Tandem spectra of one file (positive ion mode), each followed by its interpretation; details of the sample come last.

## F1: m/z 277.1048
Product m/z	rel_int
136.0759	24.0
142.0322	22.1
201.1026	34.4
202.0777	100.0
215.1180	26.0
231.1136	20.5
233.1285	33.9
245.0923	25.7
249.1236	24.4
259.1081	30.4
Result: Fragments with one fitting formula: 136.0759 C8H10NO+. Often a marker: 136.0759 (tyrosine immonium); isomers are possible. No formula scored well. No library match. Elutes at 139 s.

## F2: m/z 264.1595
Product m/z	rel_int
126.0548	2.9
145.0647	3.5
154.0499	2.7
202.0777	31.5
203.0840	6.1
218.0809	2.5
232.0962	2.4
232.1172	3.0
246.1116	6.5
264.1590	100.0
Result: Tentative composition C15H22NO3+. Elutes at 132 s.

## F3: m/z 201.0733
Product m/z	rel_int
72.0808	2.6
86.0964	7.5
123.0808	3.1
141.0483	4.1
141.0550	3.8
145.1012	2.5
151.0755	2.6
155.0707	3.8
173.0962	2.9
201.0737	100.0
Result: No formula scored well. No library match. Elutes at 130 s.

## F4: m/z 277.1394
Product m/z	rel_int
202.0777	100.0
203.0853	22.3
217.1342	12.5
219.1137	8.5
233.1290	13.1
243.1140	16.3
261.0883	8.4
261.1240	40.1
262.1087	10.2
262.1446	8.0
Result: No formula scored well. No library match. Elutes at 128 s.

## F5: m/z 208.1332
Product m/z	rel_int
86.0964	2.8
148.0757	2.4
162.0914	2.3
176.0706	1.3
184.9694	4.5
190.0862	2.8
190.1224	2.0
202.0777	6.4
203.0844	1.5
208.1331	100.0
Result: Tentative composition C12H18NO2+. This spectrum alone may not be enough to confirm it. Elutes at 137 s.

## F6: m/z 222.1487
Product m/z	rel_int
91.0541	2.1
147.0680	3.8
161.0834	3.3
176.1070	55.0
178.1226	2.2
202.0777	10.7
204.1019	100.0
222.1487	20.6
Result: Composition C13H20NO2+; not identified further. Elutes at 144 s.

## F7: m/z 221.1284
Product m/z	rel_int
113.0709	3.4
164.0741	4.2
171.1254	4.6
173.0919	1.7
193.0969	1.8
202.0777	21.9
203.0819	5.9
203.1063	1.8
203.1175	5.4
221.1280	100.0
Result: Composition C12H17N2O2+; not identified further. A better scan would help confirm this. Elutes at 143 s.

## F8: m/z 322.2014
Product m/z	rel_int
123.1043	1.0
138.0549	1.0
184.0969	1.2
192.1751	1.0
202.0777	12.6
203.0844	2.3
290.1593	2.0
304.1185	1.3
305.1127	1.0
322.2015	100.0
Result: Fragments with one fitting formula: 138.0549 C7H8NO2+. No formula scored well. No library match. Elutes at 133 s.

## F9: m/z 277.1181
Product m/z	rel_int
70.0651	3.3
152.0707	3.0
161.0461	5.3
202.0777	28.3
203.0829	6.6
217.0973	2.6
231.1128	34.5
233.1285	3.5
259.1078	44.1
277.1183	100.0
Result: Tentative composition C14H17N2O4+. Elutes at 131 s.
Peak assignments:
- m/z 277.1183 C14H17N2O4+ precursor
- m/z 259.1078 C14H15N2O3+ (loss of H2O)
- m/z 233.1285 C13H17N2O2+ (loss of CO2)
- m/z 231.1128 C13H15N2O2+ (loss of CH2O2)
- m/z 217.0973 C12H13N2O2+ (loss of C2H4O2)
- m/z 152.0707 C8H10NO2+ (loss of C6H7NO2)
- m/z 70.0651 C4H8N+

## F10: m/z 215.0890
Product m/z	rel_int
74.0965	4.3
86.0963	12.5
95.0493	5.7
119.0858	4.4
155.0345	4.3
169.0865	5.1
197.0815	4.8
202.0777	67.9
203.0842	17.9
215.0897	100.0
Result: No formula scored well. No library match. Elutes at 134 s.

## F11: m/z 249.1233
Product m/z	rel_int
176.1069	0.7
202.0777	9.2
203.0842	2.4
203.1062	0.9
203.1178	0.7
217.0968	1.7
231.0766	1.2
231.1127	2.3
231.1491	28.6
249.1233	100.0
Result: Composition C13H17N2O3+; not identified further. Another ion of the same compound would help confirm this. Elutes at 142 s.

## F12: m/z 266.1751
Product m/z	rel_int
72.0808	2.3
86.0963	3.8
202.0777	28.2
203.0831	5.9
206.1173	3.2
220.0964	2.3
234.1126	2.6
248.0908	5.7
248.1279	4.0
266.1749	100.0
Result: Tentative composition C15H24NO3+. This spectrum alone may not be enough to confirm it. Elutes at 136 s.

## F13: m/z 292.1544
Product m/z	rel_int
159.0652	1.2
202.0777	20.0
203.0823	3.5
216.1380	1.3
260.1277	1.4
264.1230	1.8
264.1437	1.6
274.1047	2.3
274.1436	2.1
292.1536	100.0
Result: C16H22NO4+; most likely C16H21NO4 as [M+H]+. No structure assigned. A better scan would help confirm this. Elutes at 135 s.
Peak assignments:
- m/z 292.1536 C16H22NO4+ precursor
- m/z 274.1436 C16H20NO3+ (loss of H2O)
- m/z 264.1230 C14H18NO4+ (loss of C2H4)
- m/z 260.1277 C15H18NO3+ (loss of CH4O)
- m/z 216.1380 C14H18NO+ (loss of C2H4O3)
- m/z 159.0652 C7H11O4+ (loss of C9H11N)
Chance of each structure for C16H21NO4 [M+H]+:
- O=C1CC2CC3C(=O)C4(O)N5CCCC13C4(C2)C(O)CC5, p=0.07
- O=C1C=C2C(O)(CCCN3CCC4=CCC(O)CC423)CO1, p=0.04
- none of these, p=0.89

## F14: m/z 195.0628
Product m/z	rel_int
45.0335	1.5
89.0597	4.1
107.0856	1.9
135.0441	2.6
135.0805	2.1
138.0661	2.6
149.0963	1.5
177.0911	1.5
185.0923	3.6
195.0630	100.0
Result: Fragments with one fitting formula: 138.0661 C6H8N3O+, 89.0597 C4H9O2+, 45.0335 C2H5O+. Often a marker: 89.0597 (polyethylene glycol unit); isomers are possible. No formula scored well. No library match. Elutes at 142 s.

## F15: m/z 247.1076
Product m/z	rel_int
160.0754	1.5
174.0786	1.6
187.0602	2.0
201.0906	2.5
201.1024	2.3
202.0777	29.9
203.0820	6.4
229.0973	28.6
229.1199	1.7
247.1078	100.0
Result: Tentative composition C13H15N2O3+. Elutes at 136 s.

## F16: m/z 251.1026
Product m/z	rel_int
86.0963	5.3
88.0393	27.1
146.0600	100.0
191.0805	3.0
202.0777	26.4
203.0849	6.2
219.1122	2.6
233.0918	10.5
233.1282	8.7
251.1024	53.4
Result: C12H15N2O4+; most likely C12H14N2O4 as [M+H]+. No structure assigned. Elutes at 129 s.
Peak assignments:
- m/z 251.1024 C12H15N2O4+ precursor
- m/z 233.0918 C12H13N2O3+ (loss of H2O)
- m/z 146.0600 C9H8NO+ (loss of C3H7NO3)
- m/z 88.0393 C3H6NO2+ (loss of C9H9NO2)
Chance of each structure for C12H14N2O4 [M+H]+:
- COC(=O)C(N)CC1(O)C(=O)Nc2ccccc21 (in silico), p=0.10
- none of these, p=0.90

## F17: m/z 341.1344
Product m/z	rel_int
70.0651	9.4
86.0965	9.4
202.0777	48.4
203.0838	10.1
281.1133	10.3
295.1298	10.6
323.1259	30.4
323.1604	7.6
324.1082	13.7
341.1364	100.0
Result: Mass differences fit NH3 to 324.1082, CH2O2 to 295.1298, C2H4O2 to 281.1133. Fragments with one fitting formula: 86.0965 C5H12N+, 70.0651 C4H8N+. Often a marker: 86.0965 (leucine or isoleucine immonium), 70.0651 (proline immonium); isomers are possible. No formula scored well. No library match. Elutes at 139 s.

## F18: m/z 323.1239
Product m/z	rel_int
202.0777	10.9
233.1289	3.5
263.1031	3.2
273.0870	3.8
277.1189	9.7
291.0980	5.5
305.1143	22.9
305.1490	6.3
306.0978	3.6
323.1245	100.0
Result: Tentative composition C15H19N2O6+. Elutes at 139 s.

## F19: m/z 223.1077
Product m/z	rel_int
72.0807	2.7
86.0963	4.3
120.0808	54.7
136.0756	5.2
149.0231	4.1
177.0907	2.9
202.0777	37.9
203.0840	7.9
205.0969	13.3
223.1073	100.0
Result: C11H15N2O3+; most likely C11H14N2O3 as [M+H]+. No structure assigned. Elutes at 127 s.
Peak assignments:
- m/z 223.1073 C11H15N2O3+ precursor
- m/z 205.0969 C11H13N2O2+ (loss of H2O)
- m/z 149.0231 C8H5O3+ (loss of C3H10N2)
- m/z 136.0756 C8H10NO+ (loss of C3H5NO2)
- m/z 120.0808 C8H10N+ (loss of C3H5NO3)
- m/z 86.0963 C5H12N+ (loss of C6H3NO3)
- m/z 72.0807 C4H10N+ (loss of C7H5NO3)

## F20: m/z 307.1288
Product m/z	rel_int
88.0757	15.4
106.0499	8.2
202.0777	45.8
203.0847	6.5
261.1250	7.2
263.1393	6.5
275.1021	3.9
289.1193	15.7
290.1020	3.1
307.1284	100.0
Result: Tentative composition C15H19N2O5+. Elutes at 128 s.

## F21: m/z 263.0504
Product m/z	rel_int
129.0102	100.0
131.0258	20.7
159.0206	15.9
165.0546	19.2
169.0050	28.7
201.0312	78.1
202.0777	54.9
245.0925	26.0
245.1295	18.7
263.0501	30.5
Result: No formula scored well. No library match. Elutes at 138 s.

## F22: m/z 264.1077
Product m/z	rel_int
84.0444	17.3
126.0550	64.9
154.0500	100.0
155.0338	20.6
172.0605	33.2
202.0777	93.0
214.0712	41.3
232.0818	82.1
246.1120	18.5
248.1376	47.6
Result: Tentative composition C10H18NO7+. Elutes at 130 s.
Peak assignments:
- m/z 232.0818 C9H14NO6+ (loss of CH4O)
- m/z 214.0712 C9H12NO5+ (loss of CH6O2)
- m/z 172.0605 C7H10NO4+ (loss of C3H8O3)
- m/z 155.0338 C7H7O4+ (loss of C3H11NO3)
- m/z 154.0500 C7H8NO3+ (loss of C3H10O4)
- m/z 126.0550 C6H8NO2+ (loss of C4H10O5)
- m/z 84.0444 C4H6NO+ (loss of C6H12O6)

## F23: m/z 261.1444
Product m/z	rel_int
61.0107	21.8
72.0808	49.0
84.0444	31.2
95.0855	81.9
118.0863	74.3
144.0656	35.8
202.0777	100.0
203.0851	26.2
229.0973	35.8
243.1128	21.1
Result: Fragments with one fitting formula: 144.0656 C6H10NO3+, 118.0863 C5H12NO2+, 95.0855 C7H11+, 84.0444 C4H6NO+, 72.0808 C4H10N+. Often a marker: 84.0444 (glutamate or glutamine fragment); isomers are possible. No formula scored well. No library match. Elutes at 141 s.

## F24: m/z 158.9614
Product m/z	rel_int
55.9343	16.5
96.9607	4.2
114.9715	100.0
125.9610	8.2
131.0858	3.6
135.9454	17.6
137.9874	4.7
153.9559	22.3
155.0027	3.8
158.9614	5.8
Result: Reads as inorganic or metal-containing ion. Elutes at 144 s.

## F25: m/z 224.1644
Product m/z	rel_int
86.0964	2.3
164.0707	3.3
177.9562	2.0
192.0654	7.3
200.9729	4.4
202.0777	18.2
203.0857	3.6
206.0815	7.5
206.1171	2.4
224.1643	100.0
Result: Tentative composition C13H22NO2+. This spectrum alone may not be enough to confirm it. Elutes at 128 s.

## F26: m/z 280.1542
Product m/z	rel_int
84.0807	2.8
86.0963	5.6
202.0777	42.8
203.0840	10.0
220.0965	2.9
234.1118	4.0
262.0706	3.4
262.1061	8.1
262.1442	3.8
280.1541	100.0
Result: Tentative composition C15H22NO4+. Elutes at 140 s.

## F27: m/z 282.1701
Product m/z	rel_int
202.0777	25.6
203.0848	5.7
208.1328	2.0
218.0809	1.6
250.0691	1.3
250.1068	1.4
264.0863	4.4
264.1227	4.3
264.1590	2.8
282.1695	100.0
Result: Tentative composition C15H24NO4+. This spectrum alone may not be enough to confirm it. Elutes at 140 s.

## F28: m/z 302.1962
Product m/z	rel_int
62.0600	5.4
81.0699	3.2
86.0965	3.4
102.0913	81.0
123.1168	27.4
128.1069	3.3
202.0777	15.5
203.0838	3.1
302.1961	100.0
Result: Tentatively CC1(C)CC(OC(=O)CCC(=O)O)CC(C)(C)N1CCO (C15H27NO5, [M+H]+). Elutes at 132 s.
Peak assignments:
- m/z 302.1961 C15H28NO5+ precursor
- m/z 128.1069 C7H14NO+ (loss of C8H14O4)
- m/z 123.1168 C9H15+ (loss of C6H13NO5)
- m/z 102.0913 C5H12NO+
- m/z 86.0965 C5H12N+
- m/z 81.0699 C6H9+
- m/z 62.0600 C2H8NO+
Chance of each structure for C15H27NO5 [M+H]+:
- CC1(C)CC(OC(=O)CCC(=O)O)CC(C)(C)N1CCO, p=0.63
- CC1(C)CC(O)CC(C)(C)N1CCOC(=O)CCC(=O)O, p=0.05
- CCON1C(C)(C)CC(OC(=O)CCC(=O)O)CC1(C)C, p=0.04
- CC(O)N1C(C)(C)CC(OC(=O)CCC(=O)O)CC1(C)C, p=0.03
- none of these, p=0.25

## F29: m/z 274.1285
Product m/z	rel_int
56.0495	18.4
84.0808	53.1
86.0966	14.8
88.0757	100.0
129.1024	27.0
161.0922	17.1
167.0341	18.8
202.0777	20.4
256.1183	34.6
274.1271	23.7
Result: Tentative composition C12H20NO6+. This spectrum alone may not be enough to confirm it. Elutes at 140 s.
Peak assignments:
- m/z 274.1271 C12H20NO6+ precursor
- m/z 256.1183 C12H18NO5+ (loss of H2O)
- m/z 88.0757 C4H10NO+ (loss of C8H10O5)
- m/z 86.0966 C5H12N+ (loss of C7H8O6)
- m/z 84.0808 C5H10N+ (loss of C7H10O6)
- m/z 56.0495 C3H6N+

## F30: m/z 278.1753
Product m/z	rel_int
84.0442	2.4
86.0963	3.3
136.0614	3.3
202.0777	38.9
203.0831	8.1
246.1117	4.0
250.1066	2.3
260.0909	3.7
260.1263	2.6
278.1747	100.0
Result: Fragments with one fitting formula: 86.0963 C5H12N+, 84.0442 C4H6NO+. No formula scored well. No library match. Elutes at 134 s.

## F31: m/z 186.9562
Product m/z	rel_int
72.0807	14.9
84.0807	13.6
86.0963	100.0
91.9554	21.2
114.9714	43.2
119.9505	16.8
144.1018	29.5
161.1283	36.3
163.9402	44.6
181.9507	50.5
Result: Reads as inorganic or metal-containing ion. A better scan would help confirm this. Elutes at 130 s.

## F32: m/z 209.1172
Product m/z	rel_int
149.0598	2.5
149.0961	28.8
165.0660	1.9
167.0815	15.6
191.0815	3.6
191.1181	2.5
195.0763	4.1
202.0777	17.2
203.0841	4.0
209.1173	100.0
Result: C12H17O3+; most likely C12H16O3 as [M+H]+. No structure assigned. Elutes at 131 s.

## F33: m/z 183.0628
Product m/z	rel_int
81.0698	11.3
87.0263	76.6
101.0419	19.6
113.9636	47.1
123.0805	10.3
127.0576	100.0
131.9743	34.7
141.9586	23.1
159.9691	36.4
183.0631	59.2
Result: Fragments with one fitting formula: 81.0698 C6H9+. No formula scored well. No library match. Elutes at 142 s.

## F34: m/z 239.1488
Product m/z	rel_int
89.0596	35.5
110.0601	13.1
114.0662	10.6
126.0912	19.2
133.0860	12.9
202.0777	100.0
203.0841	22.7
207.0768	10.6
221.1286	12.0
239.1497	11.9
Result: Composition C10H23O6+; not identified further. A better scan would help confirm this. Elutes at 141 s.

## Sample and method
Listed for the study as a whole: Synechococcus, environmental samples
Instrument: Orbitrap Exploris 480
Preparation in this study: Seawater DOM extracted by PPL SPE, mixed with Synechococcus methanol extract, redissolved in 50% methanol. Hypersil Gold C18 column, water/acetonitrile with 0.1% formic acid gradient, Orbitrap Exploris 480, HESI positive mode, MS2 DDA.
Material: DOM extract with medium algal extract (15 ug)
Method: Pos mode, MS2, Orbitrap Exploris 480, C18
Data set: DOM Interlab Ring Trial LCMS - Lab 26
